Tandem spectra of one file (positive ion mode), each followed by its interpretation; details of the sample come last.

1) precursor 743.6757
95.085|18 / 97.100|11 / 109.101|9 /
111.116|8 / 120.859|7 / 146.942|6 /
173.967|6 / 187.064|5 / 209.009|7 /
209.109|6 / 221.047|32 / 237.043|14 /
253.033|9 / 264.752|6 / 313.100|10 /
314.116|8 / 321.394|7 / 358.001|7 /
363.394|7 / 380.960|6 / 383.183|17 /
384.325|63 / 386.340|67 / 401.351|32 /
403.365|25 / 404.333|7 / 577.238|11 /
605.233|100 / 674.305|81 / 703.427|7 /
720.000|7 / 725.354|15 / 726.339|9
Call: Ion formula probably C49H88N2NaO+. This scan alone may not settle the call. RT = 1936 s

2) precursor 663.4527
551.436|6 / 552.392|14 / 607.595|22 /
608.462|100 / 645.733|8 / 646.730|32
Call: The ion is C42H64O4P+. This scan alone may not settle the call. Much of the strong signal is not assigned to this ion. RT = 1938 s

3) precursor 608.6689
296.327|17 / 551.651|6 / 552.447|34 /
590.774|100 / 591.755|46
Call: Reads as inorganic or metal-containing ion. This scan alone may not settle the call. (p = 0.78). RT = 1941 s

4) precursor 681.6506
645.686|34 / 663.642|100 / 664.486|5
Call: Ion formula probably C42H85N2O4+. This scan alone may not settle the call. RT = 1942 s

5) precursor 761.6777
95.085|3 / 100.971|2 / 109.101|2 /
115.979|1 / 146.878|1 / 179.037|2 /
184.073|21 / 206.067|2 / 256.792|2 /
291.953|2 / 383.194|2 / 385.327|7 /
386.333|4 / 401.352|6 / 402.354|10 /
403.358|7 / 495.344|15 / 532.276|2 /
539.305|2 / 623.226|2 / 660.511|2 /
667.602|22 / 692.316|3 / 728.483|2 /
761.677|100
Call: Fragments with one fitting formula: 109.101 C8H13+, 95.085 C7H11+. No confident formula. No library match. RT = 1942 s

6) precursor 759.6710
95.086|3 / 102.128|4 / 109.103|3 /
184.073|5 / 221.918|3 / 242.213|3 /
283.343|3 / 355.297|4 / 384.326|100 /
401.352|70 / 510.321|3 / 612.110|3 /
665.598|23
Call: Candidate ion formulas, none certain: C44H92N2O5P+, score 0.24. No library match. RT = 1944 s

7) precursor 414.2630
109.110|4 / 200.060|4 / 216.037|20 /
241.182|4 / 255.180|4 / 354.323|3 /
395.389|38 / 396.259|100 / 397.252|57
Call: The ion is C25H36NO4+. This scan alone may not settle the call. Much of the strong signal is not assigned to this ion. RT = 1944 s

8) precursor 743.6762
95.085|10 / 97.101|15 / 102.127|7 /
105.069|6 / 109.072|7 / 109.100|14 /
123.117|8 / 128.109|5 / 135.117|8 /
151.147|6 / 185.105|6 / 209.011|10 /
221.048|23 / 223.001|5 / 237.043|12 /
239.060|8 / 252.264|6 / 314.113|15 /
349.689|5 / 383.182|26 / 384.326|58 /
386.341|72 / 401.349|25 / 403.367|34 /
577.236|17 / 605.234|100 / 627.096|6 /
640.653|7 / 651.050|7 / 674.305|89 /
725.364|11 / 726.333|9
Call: Ion formula probably C49H88N2NaO+. This scan alone may not settle the call. RT = 1947 s

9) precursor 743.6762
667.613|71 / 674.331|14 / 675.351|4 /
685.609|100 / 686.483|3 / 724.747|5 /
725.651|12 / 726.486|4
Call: Ion formula probably C49H88N2NaO+. This scan alone may not settle the call. (p = 0.80). RT = 1947 s.
Assigned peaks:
  685.609 C46H80NNaO+•

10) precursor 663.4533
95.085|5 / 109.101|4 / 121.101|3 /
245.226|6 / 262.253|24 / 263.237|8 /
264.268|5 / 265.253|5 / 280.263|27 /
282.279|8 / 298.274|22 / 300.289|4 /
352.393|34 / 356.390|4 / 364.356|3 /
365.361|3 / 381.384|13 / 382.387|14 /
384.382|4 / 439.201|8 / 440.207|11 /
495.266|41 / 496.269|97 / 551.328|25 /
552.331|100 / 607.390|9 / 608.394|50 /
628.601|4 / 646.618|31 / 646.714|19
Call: The ion is C42H64O4P+. RT = 1949 s

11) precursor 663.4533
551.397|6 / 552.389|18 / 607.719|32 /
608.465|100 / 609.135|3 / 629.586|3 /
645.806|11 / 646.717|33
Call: The ion is C42H64O4P+. This scan alone may not settle the call. Much of the strong signal is not assigned to this ion. RT = 1949 s

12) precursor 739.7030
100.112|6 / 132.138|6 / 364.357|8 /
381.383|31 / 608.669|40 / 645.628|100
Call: Candidate ion formulas, none certain: C49H91N2O2+, score 0.60. If C49H91N2O2+: main product ions: 645.628 C42H81N2O2+, 608.669 C41H86NO+, 381.383 C24H49N2O+, 364.357 C24H46NO+, 132.138 C7H18NO+, 100.112 C6H14N+. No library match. RT = 1949 s

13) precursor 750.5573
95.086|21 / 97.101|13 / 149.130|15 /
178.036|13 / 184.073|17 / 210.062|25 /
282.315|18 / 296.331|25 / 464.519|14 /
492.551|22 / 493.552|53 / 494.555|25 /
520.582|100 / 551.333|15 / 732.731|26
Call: Fragments with one fitting formula: 97.101 C7H13+, 95.086 C7H11+. No confident formula. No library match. RT = 1950 s

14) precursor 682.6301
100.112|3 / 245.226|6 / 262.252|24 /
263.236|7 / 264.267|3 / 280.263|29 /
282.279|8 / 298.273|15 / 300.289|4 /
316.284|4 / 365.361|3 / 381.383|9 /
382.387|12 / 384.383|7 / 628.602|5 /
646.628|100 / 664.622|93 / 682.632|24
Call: Ion formula probably C42H84NO5+. Class: Sphingolipids. (p = 0.86). RT = 1951 s.
Assigned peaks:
  245.226 C18H29+
  262.252 C18H32N+
  263.236 C18H31O+
  280.263 C18H34NO+
  282.279 C18H36NO+
  298.273 C18H36NO2+
  384.383 C24H50NO2+
  628.602 C42H78NO2+ loss of 3 H2O
  664.622 C42H82NO4+ loss of H2O
  682.632 precursor

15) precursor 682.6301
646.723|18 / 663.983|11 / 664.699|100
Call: Ion formula probably C42H84NO5+. This scan alone may not settle the call. Much of the strong signal is not assigned to this ion. RT = 1952 s

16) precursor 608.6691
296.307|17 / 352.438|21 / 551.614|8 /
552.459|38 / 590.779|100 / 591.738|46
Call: Reads as inorganic or metal-containing ion. This scan alone may not settle the call. (p = 0.78). RT = 1953 s

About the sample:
Source given for the study: soil microbial community
Mass spectrometer: LTQ Orbitrap Velos Pro
Material: arid grassland soil
Method: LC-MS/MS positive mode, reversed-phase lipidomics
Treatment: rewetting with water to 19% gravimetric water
Time: 30 min after wet-up
Project: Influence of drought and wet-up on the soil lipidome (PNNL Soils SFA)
Tags: soil lipidomics, drought, wet-up
